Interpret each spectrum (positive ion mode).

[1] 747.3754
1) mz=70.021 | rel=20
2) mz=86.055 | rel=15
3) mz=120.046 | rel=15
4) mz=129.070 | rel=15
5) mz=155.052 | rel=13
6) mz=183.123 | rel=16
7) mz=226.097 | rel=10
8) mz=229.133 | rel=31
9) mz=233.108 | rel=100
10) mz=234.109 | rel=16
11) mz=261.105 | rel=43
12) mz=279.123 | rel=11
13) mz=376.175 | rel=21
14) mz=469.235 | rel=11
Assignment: By mass alone: 129.070 C10H9+. Retention time: 210 s.

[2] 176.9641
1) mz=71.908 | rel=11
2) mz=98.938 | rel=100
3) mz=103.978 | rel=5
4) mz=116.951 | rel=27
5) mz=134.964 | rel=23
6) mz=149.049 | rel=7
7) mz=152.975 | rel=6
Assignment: Reads as inorganic or metal-containing ion. Retention time: 236 s.

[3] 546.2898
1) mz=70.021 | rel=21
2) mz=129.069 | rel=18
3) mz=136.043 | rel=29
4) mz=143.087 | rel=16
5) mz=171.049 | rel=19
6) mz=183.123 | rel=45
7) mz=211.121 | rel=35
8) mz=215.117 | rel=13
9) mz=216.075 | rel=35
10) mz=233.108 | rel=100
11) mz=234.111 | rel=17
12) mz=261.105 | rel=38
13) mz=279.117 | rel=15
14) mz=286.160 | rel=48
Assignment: Unassigned. Retention time: 160 s.

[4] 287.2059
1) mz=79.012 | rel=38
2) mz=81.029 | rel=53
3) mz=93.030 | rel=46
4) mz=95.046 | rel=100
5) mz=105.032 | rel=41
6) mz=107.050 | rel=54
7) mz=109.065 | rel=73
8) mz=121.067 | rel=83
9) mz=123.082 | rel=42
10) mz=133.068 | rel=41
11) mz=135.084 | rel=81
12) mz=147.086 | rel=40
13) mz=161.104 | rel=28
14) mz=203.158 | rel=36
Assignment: Not annotated. Retention time: 240 s.

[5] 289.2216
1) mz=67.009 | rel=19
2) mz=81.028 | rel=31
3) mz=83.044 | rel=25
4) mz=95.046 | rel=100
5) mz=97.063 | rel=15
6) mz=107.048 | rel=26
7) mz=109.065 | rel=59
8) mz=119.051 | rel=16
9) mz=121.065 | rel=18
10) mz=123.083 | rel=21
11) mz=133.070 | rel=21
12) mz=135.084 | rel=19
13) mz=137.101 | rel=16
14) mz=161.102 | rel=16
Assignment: No confident match or formula. Retention time: 255 s.

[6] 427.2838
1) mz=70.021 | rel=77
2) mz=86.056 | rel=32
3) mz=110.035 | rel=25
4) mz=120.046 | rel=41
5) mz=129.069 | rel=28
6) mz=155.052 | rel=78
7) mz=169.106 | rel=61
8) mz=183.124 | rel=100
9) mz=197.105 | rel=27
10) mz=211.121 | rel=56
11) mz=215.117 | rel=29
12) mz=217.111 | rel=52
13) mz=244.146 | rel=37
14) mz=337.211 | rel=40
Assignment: By mass alone: 129.069 C10H9+, 110.035 C4H4N3O+. Retention time: 168 s.

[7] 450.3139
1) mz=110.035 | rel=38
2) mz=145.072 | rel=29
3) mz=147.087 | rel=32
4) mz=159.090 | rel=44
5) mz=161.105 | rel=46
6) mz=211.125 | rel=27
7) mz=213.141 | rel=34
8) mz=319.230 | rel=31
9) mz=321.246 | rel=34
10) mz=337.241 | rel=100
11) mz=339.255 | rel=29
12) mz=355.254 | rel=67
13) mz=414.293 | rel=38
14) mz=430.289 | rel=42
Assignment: Neutral losses: 2 H2O to 414.293. Retention time: 234 s.

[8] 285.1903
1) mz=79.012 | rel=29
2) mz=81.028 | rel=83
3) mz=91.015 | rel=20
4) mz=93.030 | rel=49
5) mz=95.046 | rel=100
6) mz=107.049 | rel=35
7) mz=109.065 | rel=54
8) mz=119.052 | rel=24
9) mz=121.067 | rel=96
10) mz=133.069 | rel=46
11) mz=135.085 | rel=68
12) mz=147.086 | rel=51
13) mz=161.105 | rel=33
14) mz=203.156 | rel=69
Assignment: Not annotated. Retention time: 242 s.

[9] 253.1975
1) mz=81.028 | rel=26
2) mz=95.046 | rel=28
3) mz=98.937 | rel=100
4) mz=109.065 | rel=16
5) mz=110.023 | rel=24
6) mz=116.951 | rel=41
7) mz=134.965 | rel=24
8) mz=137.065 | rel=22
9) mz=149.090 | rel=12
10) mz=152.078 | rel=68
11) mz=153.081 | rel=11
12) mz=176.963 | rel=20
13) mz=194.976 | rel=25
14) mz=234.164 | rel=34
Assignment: Not annotated. Retention time: 253 s.

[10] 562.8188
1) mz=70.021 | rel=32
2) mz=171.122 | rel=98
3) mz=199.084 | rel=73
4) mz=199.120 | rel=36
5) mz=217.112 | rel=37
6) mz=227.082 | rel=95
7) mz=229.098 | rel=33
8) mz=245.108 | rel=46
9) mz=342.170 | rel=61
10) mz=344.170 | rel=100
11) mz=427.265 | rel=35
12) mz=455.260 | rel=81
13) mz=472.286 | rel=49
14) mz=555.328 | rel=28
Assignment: Not annotated. Retention time: 203 s.

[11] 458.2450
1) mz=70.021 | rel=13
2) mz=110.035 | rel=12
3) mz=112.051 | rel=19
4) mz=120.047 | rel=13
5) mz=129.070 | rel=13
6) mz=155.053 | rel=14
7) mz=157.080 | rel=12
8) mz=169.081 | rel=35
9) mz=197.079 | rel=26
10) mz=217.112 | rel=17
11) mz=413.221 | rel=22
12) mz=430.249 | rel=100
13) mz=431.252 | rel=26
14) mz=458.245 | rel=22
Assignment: Neutral losses: CO to 430.249, CH3NO to 413.221. By mass alone: 129.070 C10H9+, 110.035 C4H4N3O+. Retention time: 180 s.

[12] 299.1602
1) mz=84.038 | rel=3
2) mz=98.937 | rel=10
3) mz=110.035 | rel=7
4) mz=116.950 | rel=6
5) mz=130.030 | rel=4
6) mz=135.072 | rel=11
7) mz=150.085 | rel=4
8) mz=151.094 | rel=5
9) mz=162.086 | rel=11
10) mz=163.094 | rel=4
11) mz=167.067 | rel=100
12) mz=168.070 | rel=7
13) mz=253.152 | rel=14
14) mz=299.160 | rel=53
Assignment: Tentative formulas, best first: C14H23N2O5+ 0.09. Retention time: 208 s.

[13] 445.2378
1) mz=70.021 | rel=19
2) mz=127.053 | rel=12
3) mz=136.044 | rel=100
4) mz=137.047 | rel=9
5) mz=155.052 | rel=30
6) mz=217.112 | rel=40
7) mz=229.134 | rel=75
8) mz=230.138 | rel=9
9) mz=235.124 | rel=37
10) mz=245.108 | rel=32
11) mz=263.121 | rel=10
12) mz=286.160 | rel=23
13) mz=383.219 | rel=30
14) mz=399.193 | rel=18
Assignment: Likely magnesium adduct ion: MgC17H38N2O8Na+. Retention time: 203 s.

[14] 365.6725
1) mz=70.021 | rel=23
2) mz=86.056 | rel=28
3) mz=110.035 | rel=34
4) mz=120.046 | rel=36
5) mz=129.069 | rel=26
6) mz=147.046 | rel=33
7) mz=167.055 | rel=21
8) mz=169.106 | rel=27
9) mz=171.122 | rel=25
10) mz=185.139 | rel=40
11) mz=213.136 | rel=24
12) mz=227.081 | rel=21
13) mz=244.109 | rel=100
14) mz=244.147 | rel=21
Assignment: By mass alone: 129.069 C10H9+, 110.035 C4H4N3O+. Retention time: 163 s.

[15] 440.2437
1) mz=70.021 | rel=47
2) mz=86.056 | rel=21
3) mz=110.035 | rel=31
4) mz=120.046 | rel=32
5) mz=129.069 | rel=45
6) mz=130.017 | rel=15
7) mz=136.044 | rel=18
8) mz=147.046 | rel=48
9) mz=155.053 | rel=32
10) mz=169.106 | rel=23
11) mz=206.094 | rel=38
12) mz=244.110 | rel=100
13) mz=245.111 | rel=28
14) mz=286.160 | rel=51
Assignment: By mass alone: 129.069 C10H9+, 110.035 C4H4N3O+. Retention time: 164 s.

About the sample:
Sample origin: Paenibacillus
Instrument: impact HD
Preparation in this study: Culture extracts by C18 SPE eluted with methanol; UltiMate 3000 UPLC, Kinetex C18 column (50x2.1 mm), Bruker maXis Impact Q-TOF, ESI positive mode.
Medium: BHI
Time: 96 h
Treatment: no additive
Material: bacterial culture extract
Project: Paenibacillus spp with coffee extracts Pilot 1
